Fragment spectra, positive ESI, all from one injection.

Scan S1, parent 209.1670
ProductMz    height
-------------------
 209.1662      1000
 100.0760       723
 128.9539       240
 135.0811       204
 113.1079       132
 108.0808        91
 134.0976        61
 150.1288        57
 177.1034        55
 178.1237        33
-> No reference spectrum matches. No formula scored well. By mass alone: 135.0811 C9H11O+, 113.1079 C6H13N2+, 100.0760 C5H10NO+. RT = 2.8 min

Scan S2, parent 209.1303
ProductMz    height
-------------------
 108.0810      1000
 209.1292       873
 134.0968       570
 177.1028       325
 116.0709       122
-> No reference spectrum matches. No formula scored well. By mass alone: 134.0968 C9H12N+, 116.0709 C5H10NO2+, 108.0810 C7H10N+. RT = 3.3 min

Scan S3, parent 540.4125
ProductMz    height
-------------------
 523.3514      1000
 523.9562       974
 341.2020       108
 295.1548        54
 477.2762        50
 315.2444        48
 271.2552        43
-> The ion is C27H58NO9+. A better scan would help confirm this. Some main peaks are unassigned, so the spectrum may be mixed. RT = 6.4 min

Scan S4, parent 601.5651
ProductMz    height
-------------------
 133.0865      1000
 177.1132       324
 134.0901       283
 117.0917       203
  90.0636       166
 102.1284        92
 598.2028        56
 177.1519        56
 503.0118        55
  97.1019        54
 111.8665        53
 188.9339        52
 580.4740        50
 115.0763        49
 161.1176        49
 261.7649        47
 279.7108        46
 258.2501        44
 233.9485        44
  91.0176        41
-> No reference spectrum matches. No formula scored well. By mass alone: 133.0865 C6H13O3+, 117.0917 C6H13O2+, 102.1284 C6H16N+, 97.1019 C7H13+. RT = 5.3 min

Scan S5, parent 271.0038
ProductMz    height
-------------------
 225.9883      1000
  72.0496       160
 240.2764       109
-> Likely inorganic or metal-containing ion. A better scan would help confirm this. Confidence 0.78. RT = 3.8 min

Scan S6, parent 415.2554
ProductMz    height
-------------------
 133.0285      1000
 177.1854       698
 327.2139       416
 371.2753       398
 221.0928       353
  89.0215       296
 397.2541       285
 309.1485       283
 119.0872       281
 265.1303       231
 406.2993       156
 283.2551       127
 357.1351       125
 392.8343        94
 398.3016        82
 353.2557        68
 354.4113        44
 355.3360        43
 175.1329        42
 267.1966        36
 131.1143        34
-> The ion is C18H39O10+. A better scan would help confirm this. Some main peaks are unassigned, so the spectrum may be mixed. RT = 2.4 min

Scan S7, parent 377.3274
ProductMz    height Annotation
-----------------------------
 195.1384      1000 C12H19O2+
  89.0623       238
 133.0703       236
 271.2472       191
 177.1157       185
 333.3249        50
 315.3222        47
 151.0844        35
-> Likely formula C21H44O5 ([M+H]+, ion C21H45O5+). Likely class: Organooxygen compounds. A better scan would help confirm this. Confidence 0.92. RT = 6.0 min.
Ranked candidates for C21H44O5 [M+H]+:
2-[2-[2-(2-tridecoxyethoxy)ethoxy]ethoxy]ethanol, CCCCCCCCCCCCCOCCOCCOCCOCCO 0.41
2-[2-[2-[2-(11-methyldodecoxy)ethoxy]ethoxy]ethoxy]ethanol, CC(C)CCCCCCCCCCOCCOCCOCCOCCO 0.05
none of these 0.54

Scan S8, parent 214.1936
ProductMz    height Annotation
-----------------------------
 214.1929      1000 precursor
 197.1653       376 C11H21N2O+ (NH3 lost)
 115.0869       264 C5H11N2O+ (C6H13N lost)
 183.1505        47 C10H19N2O+ (CH5N lost)
 113.9602        41
 122.1649        38
 101.0191        36
 189.8757        36
-> Likely formula C11H23N3O ([M+H]+, ion C11H24N3O+). Confidence 0.84. RT = 3.0 min.
Ranked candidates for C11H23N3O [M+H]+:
NC(=O)NCCCCNC1CCCCC1 (in silico) 0.07
N'-hydroxy-4-(4-methylpiperidin-1-yl)pentanimidamide, CC1CCN(C(C)CCC(N)=NO)CC1 0.04
none of these 0.89

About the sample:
Source: Homo sapiens
Mass spectrometer: LTQ Orbitrap Velos
Preparation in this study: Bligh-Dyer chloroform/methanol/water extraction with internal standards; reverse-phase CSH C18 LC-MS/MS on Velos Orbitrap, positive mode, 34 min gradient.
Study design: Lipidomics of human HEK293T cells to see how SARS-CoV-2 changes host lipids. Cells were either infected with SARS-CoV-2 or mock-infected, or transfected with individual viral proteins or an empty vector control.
Treatment: viral protein NSP5 C145A mutant plasmid
Time: 48 h
Material: cells
Strain: HEK293T
Study: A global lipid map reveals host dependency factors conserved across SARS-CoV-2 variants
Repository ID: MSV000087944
